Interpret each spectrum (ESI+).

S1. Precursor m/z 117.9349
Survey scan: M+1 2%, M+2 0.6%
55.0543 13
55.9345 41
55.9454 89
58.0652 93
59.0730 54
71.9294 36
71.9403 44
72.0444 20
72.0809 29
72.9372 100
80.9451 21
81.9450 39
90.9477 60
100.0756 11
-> Likely inorganic or metal-containing ion. (p = 0.80). Observed at 18 s. CE 35.

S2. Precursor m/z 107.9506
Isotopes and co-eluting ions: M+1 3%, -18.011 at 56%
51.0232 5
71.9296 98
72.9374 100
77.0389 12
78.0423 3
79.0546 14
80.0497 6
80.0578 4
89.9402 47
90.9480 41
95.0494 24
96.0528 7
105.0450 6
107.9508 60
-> Likely inorganic or metal-containing ion. (p = 0.80). Observed at 21 s. CE 35.

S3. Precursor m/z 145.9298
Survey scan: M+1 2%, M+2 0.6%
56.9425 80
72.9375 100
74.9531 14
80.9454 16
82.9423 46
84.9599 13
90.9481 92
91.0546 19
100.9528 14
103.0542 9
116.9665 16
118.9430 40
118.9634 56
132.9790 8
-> Likely inorganic or metal-containing ion. (p = 0.80). Observed at 28 s. CE 35.

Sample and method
Instrument: Thermo Orbitrap ID-X tribrid
Sample: run type: pooled QC; material: Blood (plasma); chromatography: Reversed phase; Thermo Accucore C18 (100 2.1mm, 2.6um)
Data set: Metabolomics of COVID patients
